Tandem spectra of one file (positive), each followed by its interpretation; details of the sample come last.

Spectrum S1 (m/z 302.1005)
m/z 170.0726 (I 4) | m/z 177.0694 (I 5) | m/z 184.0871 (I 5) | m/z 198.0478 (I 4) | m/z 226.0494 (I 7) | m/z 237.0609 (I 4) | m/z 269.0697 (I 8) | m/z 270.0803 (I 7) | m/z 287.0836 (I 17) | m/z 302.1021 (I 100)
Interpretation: The ion is C16H16NO5+. A better scan would help confirm this. It comes off at 4.4 min.

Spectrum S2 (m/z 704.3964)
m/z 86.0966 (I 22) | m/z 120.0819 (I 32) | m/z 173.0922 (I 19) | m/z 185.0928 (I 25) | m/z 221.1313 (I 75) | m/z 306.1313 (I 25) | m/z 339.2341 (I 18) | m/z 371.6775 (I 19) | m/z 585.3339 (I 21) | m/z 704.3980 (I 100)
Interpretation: Likely formula C34H53N7O9 ([M+H]+, ion C34H54N7O9+). Class: Carboxylic acids and derivatives. A better scan would help confirm this. Confidence 0.83. It comes off at 4.5 min.
Peak formulas, by exact mass: 704.3980 precursor | 585.3339 C30H45N6O6+ | 221.1313 C17H17+ | 185.0928 C8H13N2O3+ | 173.0922 C7H13N2O3+ | 86.0966 C5H12N+

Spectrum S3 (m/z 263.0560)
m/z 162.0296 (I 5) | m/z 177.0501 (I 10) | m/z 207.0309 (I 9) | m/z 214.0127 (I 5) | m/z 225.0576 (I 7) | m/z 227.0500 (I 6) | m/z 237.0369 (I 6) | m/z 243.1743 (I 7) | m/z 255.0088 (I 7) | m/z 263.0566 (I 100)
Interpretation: Likely siloxane background ion. A better scan would help confirm this. Confidence 0.93. It comes off at 4.8 min.

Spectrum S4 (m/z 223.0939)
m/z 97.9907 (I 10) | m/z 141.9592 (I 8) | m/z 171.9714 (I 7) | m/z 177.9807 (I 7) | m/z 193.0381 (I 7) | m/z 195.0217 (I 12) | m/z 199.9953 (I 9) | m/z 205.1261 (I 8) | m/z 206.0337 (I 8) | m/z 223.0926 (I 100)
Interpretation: Ion formula probably C10H16NaO4+. This ion alone may not settle the call. It comes off at 4.7 min.

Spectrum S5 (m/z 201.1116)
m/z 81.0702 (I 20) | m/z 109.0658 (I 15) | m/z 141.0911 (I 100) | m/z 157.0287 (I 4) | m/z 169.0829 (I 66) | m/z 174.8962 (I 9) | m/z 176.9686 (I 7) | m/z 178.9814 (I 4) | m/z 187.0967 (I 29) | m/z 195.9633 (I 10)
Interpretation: Likely formula C10H16O4 ([M+H]+, ion C10H17O4+). A better scan would help confirm this. Confidence 0.84. It comes off at 4.5 min.
Chance of each structure for C10H16O4 [M+H]+: 6% dimethyl cyclohexane-1,1-dicarboxylate, COC(=O)C1(C(=O)OC)CCCCC1 | 6% dimethyl cyclohexanedicarboxylate, COC(=O)C1CCC(C(=O)OC)CC1 | 88% not listed
Peak formulas, by exact mass: 187.0967 C9H15O4+ (loss of CH2) | 141.0911 C8H13O2+ (loss of C2H4O2) | 109.0658 C7H9O+ (loss of C3H8O3) | 81.0702 C6H9+

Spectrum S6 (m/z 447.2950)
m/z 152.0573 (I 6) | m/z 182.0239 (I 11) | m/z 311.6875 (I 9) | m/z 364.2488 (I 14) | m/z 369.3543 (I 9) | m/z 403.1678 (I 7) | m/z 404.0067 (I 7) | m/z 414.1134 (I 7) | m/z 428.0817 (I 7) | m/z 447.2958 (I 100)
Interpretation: Ion formula probably C21H44NaO8+. This ion alone may not settle the call. It comes off at 4.2 min.

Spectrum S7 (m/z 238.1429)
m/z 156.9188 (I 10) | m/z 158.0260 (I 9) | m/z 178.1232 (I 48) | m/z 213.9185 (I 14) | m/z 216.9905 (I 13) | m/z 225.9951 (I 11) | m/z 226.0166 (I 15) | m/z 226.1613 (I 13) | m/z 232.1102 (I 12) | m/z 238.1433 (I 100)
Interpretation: The ion is C13H20NO3+. A better scan would help confirm this. It comes off at 4.8 min.

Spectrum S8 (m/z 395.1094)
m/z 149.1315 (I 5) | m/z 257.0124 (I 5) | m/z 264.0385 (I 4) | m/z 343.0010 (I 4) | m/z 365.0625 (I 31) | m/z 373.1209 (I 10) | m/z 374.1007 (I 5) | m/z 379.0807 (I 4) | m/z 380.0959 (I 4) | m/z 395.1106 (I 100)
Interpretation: Ion formula probably C20H20NaO7+. It comes off at 4.9 min.

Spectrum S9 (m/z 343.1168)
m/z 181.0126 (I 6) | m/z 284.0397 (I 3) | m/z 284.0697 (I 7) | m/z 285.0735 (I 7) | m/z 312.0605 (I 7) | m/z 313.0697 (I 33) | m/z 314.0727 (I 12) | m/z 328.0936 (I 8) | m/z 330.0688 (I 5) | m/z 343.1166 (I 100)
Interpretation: Likely formula C19H18O6 ([M+H]+, ion C19H19O6+). A better scan would help confirm this. Confidence 0.85. It comes off at 4.9 min.
Chance of each structure for C19H18O6 [M+H]+: 12% 6-Demethoxytangeretin, COc1ccc(-c2cc(=O)c3c(OC)cc(OC)c(OC)c3o2)cc1 | 88% not listed
Peak formulas, by exact mass: 343.1166 precursor | 313.0697 C17H13O6+ (loss of C2H6) | 285.0735 C16H13O5+ (loss of C3H6O) | 181.0126 C8H5O5+

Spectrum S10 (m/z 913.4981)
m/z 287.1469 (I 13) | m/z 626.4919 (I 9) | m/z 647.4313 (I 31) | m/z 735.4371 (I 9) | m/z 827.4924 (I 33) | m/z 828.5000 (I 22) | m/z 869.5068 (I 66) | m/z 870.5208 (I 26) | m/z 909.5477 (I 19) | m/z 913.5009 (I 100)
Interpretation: Losses from the precursor: CO2 to 869.5068, C3H2O3 to 827.4924. It comes off at 4.9 min.

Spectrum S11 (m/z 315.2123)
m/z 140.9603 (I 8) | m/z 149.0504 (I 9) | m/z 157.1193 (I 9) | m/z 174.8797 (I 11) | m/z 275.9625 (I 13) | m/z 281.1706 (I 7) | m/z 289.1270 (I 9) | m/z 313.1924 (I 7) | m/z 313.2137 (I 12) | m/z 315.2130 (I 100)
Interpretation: The ion is C15H32NaO5+. This ion alone may not settle the call. It comes off at 4.6 min.

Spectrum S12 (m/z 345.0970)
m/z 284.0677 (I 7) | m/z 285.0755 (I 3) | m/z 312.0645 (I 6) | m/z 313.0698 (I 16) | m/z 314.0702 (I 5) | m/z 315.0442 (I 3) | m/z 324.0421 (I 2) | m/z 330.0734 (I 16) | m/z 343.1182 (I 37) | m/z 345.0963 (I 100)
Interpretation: Likely formula C18H16O7 ([M+H]+, ion C18H17O7+). A better scan would help confirm this. Confidence 0.75. It comes off at 4.9 min.
Peak formulas, by exact mass: 345.0963 precursor | 313.0698 C17H13O6+ (loss of CH4O) | 285.0755 C16H13O5+ (loss of C2H4O2)

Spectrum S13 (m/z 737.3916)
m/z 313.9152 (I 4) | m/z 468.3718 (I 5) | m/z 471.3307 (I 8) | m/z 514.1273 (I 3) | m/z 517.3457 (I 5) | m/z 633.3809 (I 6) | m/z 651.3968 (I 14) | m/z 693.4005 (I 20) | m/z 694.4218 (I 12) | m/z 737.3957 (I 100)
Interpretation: Ion formula probably C43H53N4O7+. A better scan would help confirm this. Confidence 0.81. It comes off at 4.7 min.
Peak formulas, by exact mass: 737.3957 precursor | 693.4005 C42H53N4O5+ (loss of CO2)

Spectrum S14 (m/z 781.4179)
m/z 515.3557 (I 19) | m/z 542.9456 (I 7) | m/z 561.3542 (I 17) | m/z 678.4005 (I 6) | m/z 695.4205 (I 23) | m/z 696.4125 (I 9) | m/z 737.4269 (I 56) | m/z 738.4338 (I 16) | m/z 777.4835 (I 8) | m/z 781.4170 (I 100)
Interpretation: Losses from the precursor: CO2 to 737.4269, C3H2O3 to 695.4205. It comes off at 4.8 min.

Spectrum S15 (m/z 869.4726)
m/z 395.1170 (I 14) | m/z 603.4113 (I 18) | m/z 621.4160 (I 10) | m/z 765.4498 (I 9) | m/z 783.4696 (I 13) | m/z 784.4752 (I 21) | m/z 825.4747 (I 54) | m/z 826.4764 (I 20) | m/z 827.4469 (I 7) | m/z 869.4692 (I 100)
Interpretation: Losses from the precursor: CO2 to 825.4747, C3H2O3 to 783.4696. It comes off at 4.9 min.

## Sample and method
Organism: Citrus sinensis
Instrument: maXis 4G
Extract: ethanol (100%)
Material: leaf
Project: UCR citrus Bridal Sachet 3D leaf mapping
